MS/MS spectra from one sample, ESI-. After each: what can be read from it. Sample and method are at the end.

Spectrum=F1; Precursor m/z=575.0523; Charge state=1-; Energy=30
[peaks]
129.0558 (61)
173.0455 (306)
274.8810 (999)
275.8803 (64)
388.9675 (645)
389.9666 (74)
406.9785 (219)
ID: Likely inorganic or metal-containing ion. (p = 0.80). Elutes at 5.6 min.

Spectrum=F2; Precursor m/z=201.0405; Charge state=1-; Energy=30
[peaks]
59.0138 (161) C2H3O2-
99.0333 (78)
111.0087 (748) C5H3O3- (loss of C3H6O3)
201.0401 (999) C8H9O6- (precursor)
ID: Tentative composition C8H9O6-. (p = 0.83). Elutes at 5.6 min.
Possible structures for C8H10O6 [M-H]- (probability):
[5-(2-hydroxyethyl)-2-oxo-1,3-dioxol-4-yl]methyl acetate, CC(=O)OCc1oc(=O)oc1CCO: 0.24
2-[2-(2-ethoxy-2-oxoethyl)-3-oxooxiran-2-yl]acetic acid, CCOC(=O)CC1(CC(=O)O)OC1=O: 0.08
2-(1,2-dihydroxypropyl)-1,3-dioxepine-4,7-dione, CC(O)C(O)C1OC(=O)C=CC(=O)O1: 0.06
none of these: 0.62

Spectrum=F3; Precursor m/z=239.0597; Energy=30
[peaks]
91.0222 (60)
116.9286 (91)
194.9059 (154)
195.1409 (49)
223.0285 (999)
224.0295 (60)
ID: Ranked ion formulas (unconfirmed): C8H15O6S- 0.26. Elutes at 5.6 min.

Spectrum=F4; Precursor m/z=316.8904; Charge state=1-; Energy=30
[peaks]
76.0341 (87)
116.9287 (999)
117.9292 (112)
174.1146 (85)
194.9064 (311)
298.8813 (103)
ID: Likely inorganic or metal-containing ion. (p = 0.80). Elutes at 5.6 min.

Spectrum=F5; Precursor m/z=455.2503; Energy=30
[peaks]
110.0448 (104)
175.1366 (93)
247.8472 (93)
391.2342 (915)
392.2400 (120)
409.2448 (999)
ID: Precursor loses CH2O2 to 409.2448, CH2O2 + H2O to 391.2342. The spectrum may be mixed. Elutes at 5.6 min.

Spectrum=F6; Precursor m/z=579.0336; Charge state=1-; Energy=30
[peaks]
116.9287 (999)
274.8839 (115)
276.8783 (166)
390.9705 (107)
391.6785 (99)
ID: Likely inorganic or metal-containing ion. (p = 0.80). Elutes at 5.6 min.

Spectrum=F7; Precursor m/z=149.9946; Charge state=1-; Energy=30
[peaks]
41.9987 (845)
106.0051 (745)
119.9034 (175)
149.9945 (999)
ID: C5N3O3-; most likely C5HN3O3 as [M-H]-. No structure assigned. Elutes at 5.6 min.

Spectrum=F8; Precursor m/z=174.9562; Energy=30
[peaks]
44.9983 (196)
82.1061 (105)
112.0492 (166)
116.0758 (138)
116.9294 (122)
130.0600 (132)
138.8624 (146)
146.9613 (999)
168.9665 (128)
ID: Likely inorganic or metal-containing ion. A better scan would help confirm this. (p = 0.78). Elutes at 5.6 min.

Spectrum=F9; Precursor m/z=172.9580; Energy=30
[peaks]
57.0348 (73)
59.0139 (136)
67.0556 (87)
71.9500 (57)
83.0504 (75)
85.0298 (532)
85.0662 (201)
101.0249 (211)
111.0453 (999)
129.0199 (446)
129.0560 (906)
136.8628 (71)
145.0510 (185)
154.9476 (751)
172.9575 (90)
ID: Precursor loses H2O to 154.9476. The spectrum may be mixed. Elutes at 5.6 min.

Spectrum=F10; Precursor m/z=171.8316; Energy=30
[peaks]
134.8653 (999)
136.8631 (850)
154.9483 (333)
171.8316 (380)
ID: Likely inorganic or metal-containing ion. A better scan would help confirm this. (p = 0.78). Elutes at 5.6 min.

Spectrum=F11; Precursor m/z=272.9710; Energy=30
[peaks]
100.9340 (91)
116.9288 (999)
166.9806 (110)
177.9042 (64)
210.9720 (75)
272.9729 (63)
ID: Likely inorganic or metal-containing ion. (p = 0.80). Elutes at 5.6 min.

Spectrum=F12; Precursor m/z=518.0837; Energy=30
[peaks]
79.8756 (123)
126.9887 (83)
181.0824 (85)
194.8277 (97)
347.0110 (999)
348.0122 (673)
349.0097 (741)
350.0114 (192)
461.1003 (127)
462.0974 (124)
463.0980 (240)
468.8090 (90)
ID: Unassigned. Elutes at 5.7 min.

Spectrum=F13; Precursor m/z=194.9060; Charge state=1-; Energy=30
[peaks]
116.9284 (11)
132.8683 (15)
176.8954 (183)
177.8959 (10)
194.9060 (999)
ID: Likely inorganic or metal-containing ion. (p = 0.80). Elutes at 5.7 min.

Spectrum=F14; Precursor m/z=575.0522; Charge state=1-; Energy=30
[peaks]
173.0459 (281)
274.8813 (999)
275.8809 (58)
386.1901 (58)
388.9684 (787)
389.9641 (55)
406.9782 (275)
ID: Likely inorganic or metal-containing ion. (p = 0.80). Elutes at 5.7 min.

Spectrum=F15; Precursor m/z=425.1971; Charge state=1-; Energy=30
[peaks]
208.2034 (67)
286.2667 (80)
312.1366 (578) C19H20O4-•
345.8487 (76)
381.2075 (999) C24H29O4- (loss of CO2)
425.1984 (796) C25H29O6- (precursor)
ID: Tentative composition C25H29O6-. (p = 0.81). Elutes at 5.7 min.

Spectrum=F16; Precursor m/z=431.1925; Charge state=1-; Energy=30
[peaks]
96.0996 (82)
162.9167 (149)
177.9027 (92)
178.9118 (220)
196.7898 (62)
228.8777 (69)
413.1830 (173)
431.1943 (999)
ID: Tentative composition C20H31O10-. A better scan would help confirm this. Elutes at 5.7 min.

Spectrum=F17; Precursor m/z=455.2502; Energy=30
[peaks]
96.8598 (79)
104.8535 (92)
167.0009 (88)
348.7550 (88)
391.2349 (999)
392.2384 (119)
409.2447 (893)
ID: Precursor loses CH2O2 to 409.2447, CH2O2 + H2O to 391.2349. The spectrum may be mixed. Elutes at 5.7 min.

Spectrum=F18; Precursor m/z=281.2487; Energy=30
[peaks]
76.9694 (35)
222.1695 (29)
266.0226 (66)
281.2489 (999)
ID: Tentative composition C18H33O2-. Possibly formed in the source. Elutes at 5.7 min.

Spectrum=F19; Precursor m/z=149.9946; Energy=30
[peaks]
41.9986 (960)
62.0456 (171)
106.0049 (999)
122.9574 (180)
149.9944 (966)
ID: Tentative composition C5N3O3-. Elutes at 5.7 min.

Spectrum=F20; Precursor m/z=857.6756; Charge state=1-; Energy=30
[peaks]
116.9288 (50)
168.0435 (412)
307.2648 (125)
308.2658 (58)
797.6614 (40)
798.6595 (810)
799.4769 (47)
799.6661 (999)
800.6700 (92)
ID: Ion formula C48H94N2O8P-; adduct and structure open. Elutes at 5.7 min.

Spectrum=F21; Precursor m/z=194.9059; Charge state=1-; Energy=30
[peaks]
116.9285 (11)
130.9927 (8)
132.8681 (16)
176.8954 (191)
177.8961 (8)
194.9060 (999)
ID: Likely inorganic or metal-containing ion. (p = 0.80). Elutes at 5.7 min.

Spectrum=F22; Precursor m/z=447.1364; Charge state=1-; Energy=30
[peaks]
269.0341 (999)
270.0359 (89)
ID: Ranked ion formulas (unconfirmed): C25H20FN2O5- 0.14. Elutes at 5.7 min.

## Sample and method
Acquired on: Thermo Orbitrap Exploris 120
Sample metadata: strain: isolate ER1; material: sterilized milk culture; treatment: thermophilic isolate inoculated, 55 C for 48 hours; group: thermophile; method: negative ion mode; chromatography: Reversed phase; ACQUITY UPLC HSS T3 (150 x 2.1mm,1.8um)
Data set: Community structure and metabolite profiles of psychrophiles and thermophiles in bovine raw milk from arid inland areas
